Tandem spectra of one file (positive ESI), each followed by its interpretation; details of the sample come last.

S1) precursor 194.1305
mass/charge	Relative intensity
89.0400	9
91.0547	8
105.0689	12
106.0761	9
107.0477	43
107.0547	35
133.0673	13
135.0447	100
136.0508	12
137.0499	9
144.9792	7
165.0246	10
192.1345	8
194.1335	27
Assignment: The ion is C10H16N3O+. This scan alone may not settle the call. Much of the strong signal is not assigned to this ion. Observed at 9.5 min.

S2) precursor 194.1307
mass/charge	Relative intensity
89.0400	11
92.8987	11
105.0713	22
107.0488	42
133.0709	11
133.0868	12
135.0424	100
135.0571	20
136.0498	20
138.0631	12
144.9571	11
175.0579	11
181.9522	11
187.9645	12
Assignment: Best ion formula, uncertain: C10H16N3O+. This spectrum alone may not be enough to confirm it. Observed at 8.3 min.

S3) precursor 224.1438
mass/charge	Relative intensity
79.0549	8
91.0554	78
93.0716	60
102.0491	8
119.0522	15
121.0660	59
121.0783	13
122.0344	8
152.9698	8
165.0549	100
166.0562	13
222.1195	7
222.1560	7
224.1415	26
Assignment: Small ions: 93.0716 C7H9+, 79.0549 C6H7+. Formula candidates: C8H22N3O2S+ (score 0.13, explains 63%). Observed at 8.3 min.

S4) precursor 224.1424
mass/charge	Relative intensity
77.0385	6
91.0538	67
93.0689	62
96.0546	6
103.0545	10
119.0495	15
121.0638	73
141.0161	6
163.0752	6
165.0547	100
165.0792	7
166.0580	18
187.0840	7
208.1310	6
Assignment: Formula candidates: C11H18N3O2+ (score 0.10, explains 70%). Observed at 9.4 min.

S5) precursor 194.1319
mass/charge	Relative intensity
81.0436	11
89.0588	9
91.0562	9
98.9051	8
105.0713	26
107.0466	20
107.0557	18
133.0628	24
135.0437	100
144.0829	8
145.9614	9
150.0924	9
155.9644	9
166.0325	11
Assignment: The ion is C10H16N3O+. This scan alone may not settle the call. Observed at 8.8 min.

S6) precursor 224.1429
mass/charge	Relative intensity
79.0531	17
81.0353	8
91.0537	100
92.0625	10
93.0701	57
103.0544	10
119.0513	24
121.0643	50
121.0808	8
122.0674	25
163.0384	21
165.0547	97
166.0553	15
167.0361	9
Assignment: Small ions: 81.0353 C5H5O+. Observed at 8.9 min.

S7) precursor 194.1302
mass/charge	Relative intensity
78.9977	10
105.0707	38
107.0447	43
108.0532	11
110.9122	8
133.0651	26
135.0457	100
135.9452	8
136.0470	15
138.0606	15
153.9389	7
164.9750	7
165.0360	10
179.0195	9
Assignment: Best ion formula, uncertain: C10H16N3O+. This spectrum alone may not be enough to confirm it. Much of the strong signal is not assigned to this ion. Observed at 8.4 min.

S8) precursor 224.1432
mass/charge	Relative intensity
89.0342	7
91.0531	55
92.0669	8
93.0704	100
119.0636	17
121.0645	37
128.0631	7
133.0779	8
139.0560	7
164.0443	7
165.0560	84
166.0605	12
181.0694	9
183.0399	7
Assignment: Formula candidates: C16H18N+ (score 0.47, explains 41%). Observed at 9.0 min.

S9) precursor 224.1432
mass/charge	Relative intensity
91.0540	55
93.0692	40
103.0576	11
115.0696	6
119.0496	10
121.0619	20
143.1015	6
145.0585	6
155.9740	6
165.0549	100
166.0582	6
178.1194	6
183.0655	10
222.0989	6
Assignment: Formula candidates: C9H23NO3P+ (score 0.11, explains 42%); C11H18N3O2+ (score 0.08, explains 52%). Observed at 9.0 min.

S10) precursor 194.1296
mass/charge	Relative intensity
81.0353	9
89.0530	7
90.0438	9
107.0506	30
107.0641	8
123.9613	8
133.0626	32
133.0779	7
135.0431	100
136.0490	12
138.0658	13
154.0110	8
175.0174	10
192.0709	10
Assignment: Best ion formula, uncertain: C10H16N3O+. This spectrum alone may not be enough to confirm it. Observed at 8.5 min.

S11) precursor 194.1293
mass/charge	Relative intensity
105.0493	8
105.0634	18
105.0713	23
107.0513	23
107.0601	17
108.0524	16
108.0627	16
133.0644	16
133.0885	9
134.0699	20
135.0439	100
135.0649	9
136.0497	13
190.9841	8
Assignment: Best ion formula, uncertain: C10H16N3O+. This scan alone may not settle the call. Observed at 8.6 min.

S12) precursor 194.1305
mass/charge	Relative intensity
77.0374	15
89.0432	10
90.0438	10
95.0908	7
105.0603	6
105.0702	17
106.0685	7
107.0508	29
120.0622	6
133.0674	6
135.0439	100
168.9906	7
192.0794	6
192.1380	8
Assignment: Best ion formula, uncertain: C10H16N3O+. This spectrum alone may not be enough to confirm it. Observed at 8.5 min.

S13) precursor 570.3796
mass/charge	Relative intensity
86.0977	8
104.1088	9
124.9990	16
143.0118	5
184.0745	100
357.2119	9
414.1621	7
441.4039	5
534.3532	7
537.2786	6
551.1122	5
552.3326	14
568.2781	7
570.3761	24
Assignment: Small ions: 104.1088 C5H14NO+, 86.0977 C5H12N+. Observed at 9.2 min.

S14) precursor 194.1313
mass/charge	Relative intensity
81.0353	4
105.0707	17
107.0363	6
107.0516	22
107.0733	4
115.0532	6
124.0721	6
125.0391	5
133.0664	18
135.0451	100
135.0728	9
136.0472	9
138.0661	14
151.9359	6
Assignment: The ion is C10H16N3O+. This scan alone may not settle the call. Much of the strong signal is not assigned to this ion. Observed at 9.2 min.

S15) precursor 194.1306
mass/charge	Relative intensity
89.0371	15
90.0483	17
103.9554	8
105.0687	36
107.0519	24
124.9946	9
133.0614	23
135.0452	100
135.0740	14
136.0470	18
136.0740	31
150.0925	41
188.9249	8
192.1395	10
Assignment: The ion is C10H16N3O+. This scan alone may not settle the call. Much of the strong signal is not assigned to this ion. Observed at 8.9 min.

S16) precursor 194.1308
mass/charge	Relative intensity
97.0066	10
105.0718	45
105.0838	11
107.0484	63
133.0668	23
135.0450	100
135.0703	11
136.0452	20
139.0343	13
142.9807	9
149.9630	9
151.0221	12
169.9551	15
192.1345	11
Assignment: Best ion formula, uncertain: C10H16N3O+. This spectrum alone may not be enough to confirm it. Much of the strong signal is not assigned to this ion. Observed at 9.4 min.

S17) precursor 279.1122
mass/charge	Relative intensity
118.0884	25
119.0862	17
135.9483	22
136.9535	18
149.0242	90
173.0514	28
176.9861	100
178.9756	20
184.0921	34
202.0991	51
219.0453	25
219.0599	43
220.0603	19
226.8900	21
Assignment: No confident match or formula. Observed at 9.6 min.

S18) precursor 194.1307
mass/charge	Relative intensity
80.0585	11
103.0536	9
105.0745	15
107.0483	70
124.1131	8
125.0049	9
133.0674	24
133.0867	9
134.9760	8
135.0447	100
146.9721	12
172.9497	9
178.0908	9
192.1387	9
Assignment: Best ion formula, uncertain: C10H16N3O+. This spectrum alone may not be enough to confirm it. Much of the strong signal is not assigned to this ion. Observed at 9.5 min.

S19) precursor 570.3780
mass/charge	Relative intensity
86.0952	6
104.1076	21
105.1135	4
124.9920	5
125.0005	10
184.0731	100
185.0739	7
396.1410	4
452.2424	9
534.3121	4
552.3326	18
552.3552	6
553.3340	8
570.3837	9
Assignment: Small ions: 104.1076 C5H14NO+, 86.0952 C5H12N+. Possible markers: 104.1076 (choline). Observed at 9.4 min.

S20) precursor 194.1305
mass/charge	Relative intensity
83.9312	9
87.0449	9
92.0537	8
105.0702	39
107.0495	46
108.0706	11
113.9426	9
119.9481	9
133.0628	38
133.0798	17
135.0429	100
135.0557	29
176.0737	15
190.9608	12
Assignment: The ion is C10H16N3O+. This scan alone may not settle the call. Observed at 8.9 min.

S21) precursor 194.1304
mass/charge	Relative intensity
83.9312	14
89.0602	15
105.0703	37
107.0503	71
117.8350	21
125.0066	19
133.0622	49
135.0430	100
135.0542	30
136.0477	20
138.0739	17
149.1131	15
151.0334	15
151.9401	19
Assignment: The ion is C10H16N3O+. This scan alone may not settle the call. Observed at 9.1 min.

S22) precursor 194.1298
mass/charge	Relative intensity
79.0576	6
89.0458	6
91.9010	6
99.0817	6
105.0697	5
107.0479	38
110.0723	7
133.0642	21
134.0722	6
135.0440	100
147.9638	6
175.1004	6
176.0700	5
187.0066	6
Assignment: The ion is C10H16N3O+. This scan alone may not settle the call. Observed at 9.0 min.

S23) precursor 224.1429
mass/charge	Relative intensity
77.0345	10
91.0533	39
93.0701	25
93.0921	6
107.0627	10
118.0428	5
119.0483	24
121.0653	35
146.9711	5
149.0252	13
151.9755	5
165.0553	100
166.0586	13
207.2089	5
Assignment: Formula candidates: C11H18N3O2+ (score 0.08, explains 60%). Observed at 9.0 min.

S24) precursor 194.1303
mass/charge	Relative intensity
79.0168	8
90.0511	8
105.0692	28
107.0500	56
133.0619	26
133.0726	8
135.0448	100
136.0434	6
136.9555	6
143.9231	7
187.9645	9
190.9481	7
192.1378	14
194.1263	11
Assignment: The ion is C10H16N3O+. This scan alone may not settle the call. Observed at 9.6 min.

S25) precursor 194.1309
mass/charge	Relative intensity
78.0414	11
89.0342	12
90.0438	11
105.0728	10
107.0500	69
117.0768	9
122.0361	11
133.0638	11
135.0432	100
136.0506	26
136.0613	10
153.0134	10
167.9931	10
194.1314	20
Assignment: The ion is C10H16N3O+. This scan alone may not settle the call. Observed at 9.0 min.

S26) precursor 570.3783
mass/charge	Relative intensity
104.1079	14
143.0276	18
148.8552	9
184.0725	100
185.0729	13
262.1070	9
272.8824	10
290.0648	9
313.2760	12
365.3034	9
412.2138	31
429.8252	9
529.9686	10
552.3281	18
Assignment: Small ions: 104.1079 C5H14NO+. Formula candidates: C27H57NO9P+ (score 0.11, explains 54%). Observed at 9.5 min.

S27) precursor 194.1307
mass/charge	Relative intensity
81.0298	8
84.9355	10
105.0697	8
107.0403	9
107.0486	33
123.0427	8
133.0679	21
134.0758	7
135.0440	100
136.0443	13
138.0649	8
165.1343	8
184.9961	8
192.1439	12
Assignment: The ion is C10H16N3O+. This scan alone may not settle the call. Observed at 8.7 min.

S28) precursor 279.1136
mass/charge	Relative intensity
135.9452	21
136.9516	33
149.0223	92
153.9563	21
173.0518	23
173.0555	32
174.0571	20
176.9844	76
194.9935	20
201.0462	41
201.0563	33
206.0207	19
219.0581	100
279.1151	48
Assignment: No confident match or formula. Observed at 8.5 min.

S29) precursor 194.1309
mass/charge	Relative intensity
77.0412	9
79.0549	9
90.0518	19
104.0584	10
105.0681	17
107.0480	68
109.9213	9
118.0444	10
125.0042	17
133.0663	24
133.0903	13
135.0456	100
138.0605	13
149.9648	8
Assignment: The ion is C10H16N3O+. This scan alone may not settle the call. Observed at 9.6 min.
